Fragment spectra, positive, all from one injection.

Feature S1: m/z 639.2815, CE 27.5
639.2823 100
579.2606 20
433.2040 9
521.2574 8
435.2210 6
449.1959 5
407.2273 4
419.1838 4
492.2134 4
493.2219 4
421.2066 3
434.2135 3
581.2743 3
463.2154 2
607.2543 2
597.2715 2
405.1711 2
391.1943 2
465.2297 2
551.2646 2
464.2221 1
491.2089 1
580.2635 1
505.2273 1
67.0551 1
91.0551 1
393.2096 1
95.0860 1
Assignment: Ion formula probably C36H39N4O7+. Estimated probability 0.63.
Ranked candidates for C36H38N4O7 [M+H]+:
  CCC1=C(C)C2=NC1=CC1=NC3=C(C4=NC(=CC5=NC(=C2)C(C)=C5C)C(C)C4CCC(=O)OC)C(OC)(C(=O)OC)OC(=O)C3=C1C (in silico): 6%
  C=CC1=C(C)C2=CC3=NC(=C(C)C3=CO)C=C3NC(=C(CC(=O)OC)C4=NC(=CC1=N2)C(C)=C4C(=O)OC)C(CCC(=O)OC)C3C: 4%
  not listed: 90%
Peak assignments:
  67.0551 = C5H7+
  91.0551 = C7H7+
  95.0860 = C7H11+
  419.1838 = C21H27N2O7+
  433.2040 = C28H25N4O+
  434.2135 = C30H28NO2+
  435.2210 = C30H29NO2+•
  449.1959 = C27H29O6+ (loss of C9H10N4O)
  464.2221 = C31H30NO3+ (loss of C5H9N3O4)
  492.2134 = C27H30N3O6+ (loss of C9H9NO)
  493.2219 = C29H33O7+ (loss of C7H6N4)
  551.2646 = C33H35N4O4+ (loss of C3H4O3)
  579.2606 = C34H35N4O5+ (loss of C2H4O2)
  581.2743 = C34H37N4O5+ (loss of C2H2O2)
  597.2715 = C34H37N4O6+ (loss of C2H2O)
  607.2543 = C35H35N4O6+ (loss of CH4O)
  639.2823 = C36H39N4O7+ (precursor)

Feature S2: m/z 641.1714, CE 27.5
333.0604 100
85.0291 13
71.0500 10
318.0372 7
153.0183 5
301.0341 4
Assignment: Likely laricitrin 3-O-rutinoside, COc1cc(-c2oc3cc(O)cc(O)c3c(=O)c2OC2OC(COC3OC(C)C(O)C(O)C3O)C(O)C(O)C2O)cc(O)c1O or a close isomer (C28H32O17, [M+H]+). Estimated probability 0.82.
Peak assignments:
  71.0500 = C4H7O+
  85.0291 = C4H5O2+
  153.0183 = C7H5O4+
  301.0341 = C15H9O7+
  333.0604 = C16H13O8+

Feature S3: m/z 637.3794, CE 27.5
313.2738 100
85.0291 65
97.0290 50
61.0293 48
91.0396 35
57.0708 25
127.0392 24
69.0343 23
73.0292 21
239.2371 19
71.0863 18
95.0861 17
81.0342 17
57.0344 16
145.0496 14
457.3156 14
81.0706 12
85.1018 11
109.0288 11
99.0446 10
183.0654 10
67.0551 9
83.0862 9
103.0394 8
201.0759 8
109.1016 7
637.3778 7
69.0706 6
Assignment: Ion formula probably C31H57O13+.
Peak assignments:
  57.0344 = C3H5O+
  57.0708 = C4H9+
  61.0293 = C2H5O2+
  67.0551 = C5H7+
  69.0343 = C4H5O+
  69.0706 = C5H9+
  71.0863 = C5H11+
  73.0292 = C3H5O2+
  81.0342 = C5H5O+
  81.0706 = C6H9+
  83.0862 = C6H11+
  85.0291 = C4H5O2+
  85.1018 = C6H13+
  91.0396 = C3H7O3+
  95.0861 = C7H11+
  97.0290 = C5H5O2+
  99.0446 = C5H7O2+
  103.0394 = C4H7O3+
  109.0288 = C6H5O2+
  109.1016 = C8H13+
  127.0392 = C6H7O3+
  145.0496 = C6H9O4+
  183.0654 = C9H11O4+
  201.0759 = C9H13O5+
  239.2371 = C16H31O+
  313.2738 = C19H37O3+
  457.3156 = C25H45O7+ (loss of C6H12O6)
  637.3778 = C31H57O13+ (precursor)

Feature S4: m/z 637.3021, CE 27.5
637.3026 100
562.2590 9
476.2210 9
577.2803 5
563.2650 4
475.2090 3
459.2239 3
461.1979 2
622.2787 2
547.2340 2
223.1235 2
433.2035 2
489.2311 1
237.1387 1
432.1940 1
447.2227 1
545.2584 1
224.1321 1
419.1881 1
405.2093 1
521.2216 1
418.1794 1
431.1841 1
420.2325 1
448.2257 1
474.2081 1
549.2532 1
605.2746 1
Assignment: C37H41N4O6+; most likely C37H40N4O6 as [M+H]+. No structure assigned. Likely class: Tetrapyrroles and derivatives. Estimated probability 0.87.
Peak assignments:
  223.1235 = C15H15N2+
  224.1321 = C15H16N2+•
  237.1387 = C16H17N2+
  405.2093 = C27H25N4+
  420.2325 = C30H30NO+
  447.2227 = C22H31N4O6+ (loss of C15H10)
  459.2239 = C23H31N4O6+ (loss of C14H10)
  474.2081 = C32H28NO3+ (loss of C5H13N3O3)
  475.2090 = C27H29N3O5+•
  547.2340 = C33H31N4O4+ (loss of C4H10O2)
  562.2590 = C36H36NO5+ (loss of CH5N3O)
  577.2803 = C35H37N4O4+ (loss of C2H4O2)
  605.2746 = C36H37N4O5+ (loss of CH4O)
  622.2787 = C36H38N4O6+•
  637.3026 = C37H41N4O6+ (precursor)

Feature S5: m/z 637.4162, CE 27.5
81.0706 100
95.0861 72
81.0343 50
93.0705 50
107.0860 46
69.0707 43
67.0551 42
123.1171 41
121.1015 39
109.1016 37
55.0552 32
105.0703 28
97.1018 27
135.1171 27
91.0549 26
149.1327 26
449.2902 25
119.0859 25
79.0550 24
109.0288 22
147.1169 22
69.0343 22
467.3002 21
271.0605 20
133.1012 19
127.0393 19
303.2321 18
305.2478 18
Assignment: Ion formula probably C32H61O12+. Estimated probability 0.57.
Peak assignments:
  55.0552 = C4H7+
  67.0551 = C5H7+
  69.0343 = C4H5O+
  69.0707 = C5H9+
  79.0550 = C6H7+
  81.0343 = C5H5O+
  81.0706 = C6H9+
  91.0549 = C7H7+
  93.0705 = C7H9+
  95.0861 = C7H11+
  97.1018 = C7H13+
  105.0703 = C8H9+
  107.0860 = C8H11+
  109.0288 = C6H5O2+
  109.1016 = C8H13+
  119.0859 = C9H11+
  121.1015 = C9H13+
  123.1171 = C9H15+
  127.0393 = C6H7O3+
  133.1012 = C10H13+
  135.1171 = C10H15+
  147.1169 = C11H15+
  149.1327 = C11H17+
  271.0605 = C15H11O5+
  303.2321 = C20H31O2+
  305.2478 = C20H33O2+

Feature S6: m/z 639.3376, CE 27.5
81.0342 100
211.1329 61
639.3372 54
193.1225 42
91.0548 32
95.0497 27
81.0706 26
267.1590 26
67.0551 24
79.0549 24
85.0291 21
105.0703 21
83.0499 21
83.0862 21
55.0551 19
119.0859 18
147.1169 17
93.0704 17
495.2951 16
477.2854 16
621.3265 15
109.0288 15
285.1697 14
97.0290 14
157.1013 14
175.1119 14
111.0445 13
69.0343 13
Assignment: Ion formula probably C33H51O12+. Estimated probability 0.81.
Peak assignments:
  55.0551 = C4H7+
  67.0551 = C5H7+
  69.0343 = C4H5O+
  79.0549 = C6H7+
  81.0342 = C5H5O+
  81.0706 = C6H9+
  83.0499 = C5H7O+
  83.0862 = C6H11+
  85.0291 = C4H5O2+
  91.0548 = C7H7+
  93.0704 = C7H9+
  95.0497 = C6H7O+
  97.0290 = C5H5O2+
  105.0703 = C8H9+
  109.0288 = C6H5O2+
  111.0445 = C6H7O2+
  119.0859 = C9H11+
  147.1169 = C11H15+
  157.1013 = C12H13+
  175.1119 = C12H15O+
  193.1225 = C12H17O2+
  211.1329 = C12H19O3+
  267.1590 = C15H23O4+
  285.1697 = C15H25O5+
  477.2854 = C27H41O7+ (loss of C6H10O5)
  495.2951 = C27H43O8+ (loss of C6H8O4)
  621.3265 = C33H49O11+ (loss of H2O)
  639.3372 = C33H51O12+ (precursor)

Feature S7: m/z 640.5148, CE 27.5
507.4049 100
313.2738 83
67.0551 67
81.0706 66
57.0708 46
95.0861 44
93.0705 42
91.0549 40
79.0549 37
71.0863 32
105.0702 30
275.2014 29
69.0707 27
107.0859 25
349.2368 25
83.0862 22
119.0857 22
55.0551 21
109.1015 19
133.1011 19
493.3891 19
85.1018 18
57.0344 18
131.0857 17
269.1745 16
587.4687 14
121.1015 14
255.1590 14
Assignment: C37H70NO7+; most likely C37H66O7 as [M+NH4]+. No structure assigned. Estimated probability 0.74.
Peak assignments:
  55.0551 = C4H7+
  57.0344 = C3H5O+
  57.0708 = C4H9+
  67.0551 = C5H7+
  69.0707 = C5H9+
  71.0863 = C5H11+
  79.0549 = C6H7+
  81.0706 = C6H9+
  83.0862 = C6H11+
  85.1018 = C6H13+
  91.0549 = C7H7+
  93.0705 = C7H9+
  95.0861 = C7H11+
  105.0702 = C8H9+
  107.0859 = C8H11+
  109.1015 = C8H13+
  119.0857 = C9H11+
  121.1015 = C9H13+
  131.0857 = C10H11+
  133.1011 = C10H13+
  255.1590 = C14H23O4+
  269.1745 = C15H25O4+
  275.2014 = C18H27O2+
  313.2738 = C19H37O3+
  349.2368 = C21H33O4+
  493.3891 = C30H53O5+ (loss of C7H17NO2)
  507.4049 = C31H55O5+ (loss of C6H15NO2)
  587.4687 = C37H63O5+ (loss of 2 H2O + NH3)

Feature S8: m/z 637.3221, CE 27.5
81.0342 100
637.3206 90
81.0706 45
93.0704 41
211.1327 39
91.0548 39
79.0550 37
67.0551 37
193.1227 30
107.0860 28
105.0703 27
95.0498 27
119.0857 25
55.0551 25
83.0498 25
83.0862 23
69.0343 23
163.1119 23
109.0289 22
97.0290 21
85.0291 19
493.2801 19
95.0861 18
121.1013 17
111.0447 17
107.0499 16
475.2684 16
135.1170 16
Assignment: Ion formula probably C33H49O12+. Estimated probability 0.56.
Peak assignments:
  55.0551 = C4H7+
  67.0551 = C5H7+
  69.0343 = C4H5O+
  79.0550 = C6H7+
  81.0342 = C5H5O+
  81.0706 = C6H9+
  83.0498 = C5H7O+
  83.0862 = C6H11+
  85.0291 = C4H5O2+
  91.0548 = C7H7+
  93.0704 = C7H9+
  95.0498 = C6H7O+
  95.0861 = C7H11+
  97.0290 = C5H5O2+
  105.0703 = C8H9+
  107.0499 = C7H7O+
  107.0860 = C8H11+
  109.0289 = C6H5O2+
  111.0447 = C6H7O2+
  119.0857 = C9H11+
  121.1013 = C9H13+
  135.1170 = C10H15+
  163.1119 = C11H15O+
  193.1227 = C12H17O2+
  211.1327 = C12H19O3+
  475.2684 = C27H39O7+ (loss of C6H10O5)
  493.2801 = C27H41O8+ (loss of C6H8O4)
  637.3206 = C33H49O12+ (precursor)

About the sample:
Species named by the depositors: Salix chienii
Mass spectrometer: Q Exactive
Data set: Reference metabolome of Salix chienii, several tissues, redundant spectra removed
